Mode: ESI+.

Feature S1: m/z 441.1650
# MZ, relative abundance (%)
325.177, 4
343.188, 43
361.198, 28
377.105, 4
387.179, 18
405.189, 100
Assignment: C20H31ClNaO7+; most likely C20H31ClO7 as [M+Na]+. No structure assigned. (p = 0.86). RT 359 s.
Assigned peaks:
405.189 C20H30NaO7+
361.198 C19H30NaO5+
343.188 C19H28NaO4+

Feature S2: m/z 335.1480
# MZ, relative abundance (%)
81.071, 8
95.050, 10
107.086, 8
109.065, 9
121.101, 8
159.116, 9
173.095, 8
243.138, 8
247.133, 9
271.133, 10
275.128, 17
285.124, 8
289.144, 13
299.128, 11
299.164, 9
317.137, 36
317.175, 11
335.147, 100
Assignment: Precursor loses H2O to 317.137, 2 H2O to 299.128, CH2O2 to 289.144, C2H4O2 to 275.128. Small ions: 109.065 C7H9O+, 107.086 C8H11+, 95.050 C6H7O+. Formula: undetermined. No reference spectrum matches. RT 360 s.

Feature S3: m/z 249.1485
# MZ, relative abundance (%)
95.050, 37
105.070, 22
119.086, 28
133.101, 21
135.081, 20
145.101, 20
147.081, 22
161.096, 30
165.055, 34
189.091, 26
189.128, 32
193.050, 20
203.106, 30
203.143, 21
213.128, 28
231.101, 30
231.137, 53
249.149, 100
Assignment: Ion formula C15H21O3+; adduct and structure open. (p = 1.00). RT 361 s.
Assigned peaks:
249.149 precursor
213.128 C15H17O+
203.143 C14H19O+
203.106 C13H15O2+
189.128 C13H17O+
189.091 C12H13O2+
165.055 C9H9O3+
161.096 C11H13O+
147.081 C10H11O+
119.086 C9H11+
105.070 C8H9+
95.050 C6H7O+

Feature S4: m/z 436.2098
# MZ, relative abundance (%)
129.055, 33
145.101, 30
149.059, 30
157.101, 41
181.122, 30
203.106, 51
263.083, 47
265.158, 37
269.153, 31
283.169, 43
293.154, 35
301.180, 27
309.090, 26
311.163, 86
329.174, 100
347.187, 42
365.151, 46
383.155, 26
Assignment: Probably not a sample metabolite as such: calcium adduct ion, CaC17H36N2O8+. (p = 0.63). RT 362 s.

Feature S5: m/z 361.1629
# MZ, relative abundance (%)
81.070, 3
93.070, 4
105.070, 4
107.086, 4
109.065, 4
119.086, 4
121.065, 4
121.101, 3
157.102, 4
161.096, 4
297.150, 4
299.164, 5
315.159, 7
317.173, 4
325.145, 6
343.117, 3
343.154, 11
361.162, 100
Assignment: Precursor loses CO2 to 317.173, CH2O2 to 315.159. Candidate ion formulas, none certain: C20H25O6+ (86% of fragment height). If right, neutral C20H24O6, [M+H]+. Under C20H25O6+: fragments: 343.154 C20H23O5+, 325.145 C20H21O4+, 315.159 C19H23O4+, 299.164 C19H23O3+, 161.096 C11H13O+, 157.102 C12H13+, 121.065 C8H9O+, 119.086 C9H11+, 109.065 C7H9O+, 107.086 C8H11+, 105.070 C8H9+, 93.070 C7H9+, 81.070 C6H9+. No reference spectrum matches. RT 362 s.

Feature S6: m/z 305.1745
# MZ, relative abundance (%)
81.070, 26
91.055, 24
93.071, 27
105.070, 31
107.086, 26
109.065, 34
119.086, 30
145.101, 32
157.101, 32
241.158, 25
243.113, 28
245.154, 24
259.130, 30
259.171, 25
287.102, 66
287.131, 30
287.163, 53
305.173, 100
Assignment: Ion formula C18H25O4+; adduct and structure open. (p = 0.99). RT 362 s.
Assigned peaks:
305.173 precursor
287.163 C18H23O3+
245.154 C16H21O2+
157.101 C12H13+
119.086 C9H11+
109.065 C7H9O+
107.086 C8H11+
105.070 C8H9+
93.071 C7H9+
91.055 C7H7+
81.070 C6H9+

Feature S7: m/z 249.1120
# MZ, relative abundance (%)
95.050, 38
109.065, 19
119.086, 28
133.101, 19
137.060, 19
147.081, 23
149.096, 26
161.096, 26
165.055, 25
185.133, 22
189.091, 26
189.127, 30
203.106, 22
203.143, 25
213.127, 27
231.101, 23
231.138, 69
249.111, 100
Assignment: Ion formula C14H17O4+; adduct and structure open. (p = 1.00). RT 363 s.
Assigned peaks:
249.111 precursor
231.101 C14H15O3+
203.106 C13H15O2+
189.091 C12H13O2+
165.055 C9H9O3+
161.096 C11H13O+
149.096 C10H13O+
147.081 C10H11O+
137.060 C8H9O2+
119.086 C9H11+
109.065 C7H9O+
95.050 C6H7O+

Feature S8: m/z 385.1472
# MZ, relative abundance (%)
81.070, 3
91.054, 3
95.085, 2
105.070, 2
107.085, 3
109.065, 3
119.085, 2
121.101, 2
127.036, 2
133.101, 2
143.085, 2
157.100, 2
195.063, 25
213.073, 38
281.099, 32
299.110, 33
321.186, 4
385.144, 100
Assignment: Small ions: 119.085 C9H11+, 109.065 C7H9O+, 107.085 C8H11+, 105.070 C8H9+, 95.085 C7H11+, 91.054 C7H7+, 81.070 C6H9+. Candidate ion formulas, none certain: C16H26NaO9+ (77% of fragment height). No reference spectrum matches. RT 364 s.

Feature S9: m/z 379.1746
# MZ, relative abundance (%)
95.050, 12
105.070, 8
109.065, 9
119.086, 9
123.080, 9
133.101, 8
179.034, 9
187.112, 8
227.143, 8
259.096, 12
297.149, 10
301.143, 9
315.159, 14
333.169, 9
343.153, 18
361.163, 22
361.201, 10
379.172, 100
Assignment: Precursor loses 2 H2O to 343.153, CH2O2 to 333.169, CH2O2 + H2O to 315.159. Small ions: 119.086 C9H11+, 109.065 C7H9O+, 105.070 C8H9+, 95.050 C6H7O+. Formula: undetermined. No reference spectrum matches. RT 365 s.

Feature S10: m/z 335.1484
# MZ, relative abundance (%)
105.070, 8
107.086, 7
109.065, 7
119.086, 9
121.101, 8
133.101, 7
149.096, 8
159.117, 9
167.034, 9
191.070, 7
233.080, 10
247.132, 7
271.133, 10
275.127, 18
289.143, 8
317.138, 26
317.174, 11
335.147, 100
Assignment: Precursor loses H2O to 317.138, C2H4O2 to 275.127, CH2O2 + H2O to 271.133, C6H8O6 to 159.117. Small ions: 159.117 C12H15+, 149.096 C10H13O+, 119.086 C9H11+, 109.065 C7H9O+, 107.086 C8H11+, 105.070 C8H9+. Formula: undetermined. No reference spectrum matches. RT 368 s.

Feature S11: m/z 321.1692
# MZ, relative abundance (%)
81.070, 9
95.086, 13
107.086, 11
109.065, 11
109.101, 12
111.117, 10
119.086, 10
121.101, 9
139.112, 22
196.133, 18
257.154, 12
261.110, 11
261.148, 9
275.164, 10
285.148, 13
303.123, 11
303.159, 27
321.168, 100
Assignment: Precursor loses H2O to 303.159, 2 H2O to 285.148, CH2O2 to 275.164, CH2O2 + H2O to 257.154. Small ions: 139.112 C9H15O+, 119.086 C9H11+, 111.117 C8H15+, 109.101 C8H13+, 109.065 C7H9O+, 107.086 C8H11+, 95.086 C7H11+, 81.070 C6H9+. Formula: undetermined. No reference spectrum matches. RT 372 s.

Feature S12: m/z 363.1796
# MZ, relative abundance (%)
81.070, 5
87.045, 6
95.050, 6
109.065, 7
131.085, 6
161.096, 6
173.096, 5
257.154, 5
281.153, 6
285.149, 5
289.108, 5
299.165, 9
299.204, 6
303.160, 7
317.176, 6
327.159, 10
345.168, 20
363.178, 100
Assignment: Precursor loses 2 H2O to 327.159, CH2O2 to 317.176, C2H4O2 to 303.160, CH2O2 + H2O to 299.165. Small ions: 109.065 C7H9O+, 95.050 C6H7O+, 87.045 C4H7O2+, 81.070 C6H9+. Formula: undetermined. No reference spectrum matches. RT 373 s.

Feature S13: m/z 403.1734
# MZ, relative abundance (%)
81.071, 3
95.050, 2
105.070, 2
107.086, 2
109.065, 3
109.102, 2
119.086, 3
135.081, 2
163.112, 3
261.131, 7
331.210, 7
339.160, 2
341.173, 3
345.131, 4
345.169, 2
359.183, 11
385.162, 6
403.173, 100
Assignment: C20H28NaO7+; most likely C20H28O7 as [M+Na]+. No structure assigned. (p = 0.77). RT 374 s.
Assigned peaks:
403.173 precursor
385.162 C20H26NaO6+
359.183 C19H28NaO5+
345.131 C17H22NaO6+
341.173 C19H26NaO4+
261.131 C10H22NaO6+
163.112 C11H15O+
119.086 C9H11+
109.102 C8H13+
109.065 C7H9O+
107.086 C8H11+
105.070 C8H9+
95.050 C6H7O+
81.071 C6H9+

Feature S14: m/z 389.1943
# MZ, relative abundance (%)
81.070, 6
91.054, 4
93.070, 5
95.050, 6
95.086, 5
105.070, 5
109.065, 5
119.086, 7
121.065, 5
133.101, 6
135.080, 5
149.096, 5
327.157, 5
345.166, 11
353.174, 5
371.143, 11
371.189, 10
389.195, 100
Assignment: Tentative composition C20H30NaO6+. This scan alone may not settle the call. (p = 0.65). RT 375 s.
Assigned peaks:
389.195 precursor
345.166 C18H26NaO5+
327.157 C18H24NaO4+
149.096 C10H13O+
121.065 C8H9O+
119.086 C9H11+
109.065 C7H9O+
105.070 C8H9+
95.086 C7H11+
95.050 C6H7O+
93.070 C7H9+
91.054 C7H7+
81.070 C6H9+

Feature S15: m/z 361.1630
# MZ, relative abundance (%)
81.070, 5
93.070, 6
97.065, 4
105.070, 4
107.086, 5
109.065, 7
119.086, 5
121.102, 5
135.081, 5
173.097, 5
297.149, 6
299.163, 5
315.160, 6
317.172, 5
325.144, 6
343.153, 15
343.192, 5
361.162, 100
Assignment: Precursor loses H2O to 343.153. Candidate ion formulas, none certain: C20H25O6+ (85% of fragment height). If right, neutral C20H24O6, [M+H]+. Under C20H25O6+: fragment formulas: 343.153 C20H23O5+, 325.144 C20H21O4+, 315.160 C19H23O4+, 297.149 C19H21O3+, 173.097 C12H13O+, 119.086 C9H11+, 109.065 C7H9O+, 107.086 C8H11+, 105.070 C8H9+, 97.065 C6H9O+, 93.070 C7H9+, 81.070 C6H9+. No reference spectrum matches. RT 377 s.

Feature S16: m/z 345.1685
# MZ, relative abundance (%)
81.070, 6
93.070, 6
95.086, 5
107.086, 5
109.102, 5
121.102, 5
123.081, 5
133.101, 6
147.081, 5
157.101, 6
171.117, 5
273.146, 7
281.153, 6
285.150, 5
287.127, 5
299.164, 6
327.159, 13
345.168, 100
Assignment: Precursor loses H2O to 327.159, CH2O2 to 299.164, CH2O2 + H2O to 281.153. Small ions: 171.117 C13H15+, 157.101 C12H13+, 109.102 C8H13+, 107.086 C8H11+, 95.086 C7H11+, 93.070 C7H9+, 81.070 C6H9+. Formula: undetermined. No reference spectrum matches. RT 378 s.

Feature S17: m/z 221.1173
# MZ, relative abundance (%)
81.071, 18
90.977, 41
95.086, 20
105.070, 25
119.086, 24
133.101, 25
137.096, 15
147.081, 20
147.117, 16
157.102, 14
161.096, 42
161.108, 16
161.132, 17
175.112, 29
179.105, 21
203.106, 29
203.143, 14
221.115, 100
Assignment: Precursor loses H2O to 203.106, CH2O2 to 175.112, C2H4O2 to 161.096, C2H2O3 to 147.117. Small ions: 161.132 C12H17+, 161.108 C10H13N2+, 157.102 C12H13+, 147.117 C11H15+, 137.096 C9H13O+, 119.086 C9H11+, 105.070 C8H9+, 95.086 C7H11+, 81.071 C6H9+. Formula: undetermined. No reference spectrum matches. RT 378 s.

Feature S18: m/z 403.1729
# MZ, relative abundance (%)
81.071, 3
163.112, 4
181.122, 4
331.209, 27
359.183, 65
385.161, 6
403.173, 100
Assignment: C20H28NaO7+; most likely C20H28O7 as [M+Na]+. No structure assigned. (p = 0.80). RT 380 s.
Assigned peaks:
403.173 precursor
385.161 C20H26NaO6+
359.183 C19H28NaO5+
181.122 C11H17O2+
163.112 C11H15O+
81.071 C6H9+

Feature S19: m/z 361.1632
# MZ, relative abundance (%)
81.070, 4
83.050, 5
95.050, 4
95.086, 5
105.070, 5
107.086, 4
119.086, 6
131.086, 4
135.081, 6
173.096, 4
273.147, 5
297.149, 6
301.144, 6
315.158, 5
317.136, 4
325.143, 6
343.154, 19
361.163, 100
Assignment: Precursor loses H2O to 343.154, 2 H2O to 325.143, CH2O2 to 315.158, C2H4O2 to 301.144. Small ions: 119.086 C9H11+, 107.086 C8H11+, 105.070 C8H9+, 95.086 C7H11+, 95.050 C6H7O+, 83.050 C5H7O+, 81.070 C6H9+. Candidate ion formulas, none certain: C12H29N2O8S+ (86% of fragment height); C15H26ClN4O4+ (91% of fragment height). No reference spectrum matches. RT 383 s.

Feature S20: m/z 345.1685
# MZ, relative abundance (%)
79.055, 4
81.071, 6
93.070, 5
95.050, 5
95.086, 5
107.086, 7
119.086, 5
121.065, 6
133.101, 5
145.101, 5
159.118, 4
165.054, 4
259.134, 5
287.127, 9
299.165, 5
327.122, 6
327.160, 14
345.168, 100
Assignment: Tentative composition C20H25O5+. (p = 0.90). RT 384 s.
Assigned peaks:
345.168 precursor
327.160 C20H23O4+
299.165 C19H23O3+
165.054 C9H9O3+
121.065 C8H9O+
119.086 C9H11+
107.086 C8H11+
95.086 C7H11+
95.050 C6H7O+
93.070 C7H9+
81.071 C6H9+
79.055 C6H7+

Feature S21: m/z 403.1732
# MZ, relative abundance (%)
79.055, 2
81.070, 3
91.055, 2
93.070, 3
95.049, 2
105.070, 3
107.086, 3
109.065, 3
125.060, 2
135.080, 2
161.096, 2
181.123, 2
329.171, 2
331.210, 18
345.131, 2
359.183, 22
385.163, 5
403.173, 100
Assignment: C20H28NaO7+; most likely C20H28O7 as [M+Na]+. No structure assigned. (p = 0.80). RT 386 s.
Assigned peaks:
403.173 precursor
385.163 C20H26NaO6+
359.183 C19H28NaO5+
345.131 C17H22NaO6+
181.123 C11H17O2+
161.096 C11H13O+
125.060 C7H9O2+
109.065 C7H9O+
107.086 C8H11+
105.070 C8H9+
95.049 C6H7O+
93.070 C7H9+
91.055 C7H7+
81.070 C6H9+
79.055 C6H7+

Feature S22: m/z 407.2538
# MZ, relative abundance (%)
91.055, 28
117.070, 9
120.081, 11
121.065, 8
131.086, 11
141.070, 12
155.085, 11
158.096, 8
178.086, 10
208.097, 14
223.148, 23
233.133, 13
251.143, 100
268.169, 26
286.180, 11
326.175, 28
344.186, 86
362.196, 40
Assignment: Precursor loses C2H7N to 362.196. Small ions: 158.096 C11H12N+, 155.085 C12H11+, 141.070 C11H9+, 121.065 C8H9O+, 120.081 C8H10N+, 117.070 C9H9+, 91.055 C7H7+. Possible markers: 91.055 (benzyl or tropylium). Candidate ion formulas, none certain: C22H35N2O5+ (79% of fragment height). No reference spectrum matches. RT 390 s.

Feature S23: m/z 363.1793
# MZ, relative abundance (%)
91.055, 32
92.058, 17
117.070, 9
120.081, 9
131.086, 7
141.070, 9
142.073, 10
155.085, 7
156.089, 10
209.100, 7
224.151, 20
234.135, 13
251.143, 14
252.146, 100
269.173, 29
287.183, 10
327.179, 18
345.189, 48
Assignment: Tentative composition C20H27O6+. Much of the strong signal is not assigned to this ion. RT 391 s.

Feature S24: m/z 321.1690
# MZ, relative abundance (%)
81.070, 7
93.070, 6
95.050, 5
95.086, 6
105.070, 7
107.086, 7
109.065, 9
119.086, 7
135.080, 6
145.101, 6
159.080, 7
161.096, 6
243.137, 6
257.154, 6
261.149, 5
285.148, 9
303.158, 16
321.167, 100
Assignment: Precursor loses H2O to 303.158, 2 H2O to 285.148, C2H4O2 to 261.149, CH2O2 + H2O to 257.154. Small ions: 119.086 C9H11+, 109.065 C7H9O+, 107.086 C8H11+, 105.070 C8H9+, 95.086 C7H11+, 95.050 C6H7O+, 93.070 C7H9+, 81.070 C6H9+. Formula: undetermined. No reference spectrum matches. RT 396 s.

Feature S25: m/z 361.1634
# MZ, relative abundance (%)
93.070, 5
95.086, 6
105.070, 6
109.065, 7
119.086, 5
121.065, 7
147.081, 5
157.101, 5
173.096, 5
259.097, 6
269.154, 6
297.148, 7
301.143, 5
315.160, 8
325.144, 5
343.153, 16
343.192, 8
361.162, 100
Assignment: Tentative composition C18H26NaO6+. (p = 0.73). RT 396 s.
Assigned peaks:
361.162 precursor
343.153 C18H24NaO5+
301.143 C18H21O4+
269.154 C18H21O2+
259.097 C15H15O4+
173.096 C12H13O+
157.101 C12H13+
147.081 C10H11O+
121.065 C8H9O+
119.086 C9H11+
109.065 C7H9O+
105.070 C8H9+
95.086 C7H11+
93.070 C7H9+

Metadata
Source given for the study: environmental samples
MS platform: Q Exactive
Preparation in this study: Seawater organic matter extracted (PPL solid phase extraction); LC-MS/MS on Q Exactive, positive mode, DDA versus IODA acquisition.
Method: IODA acquisition, positive mode
Material: seawater dissolved organic matter
Project: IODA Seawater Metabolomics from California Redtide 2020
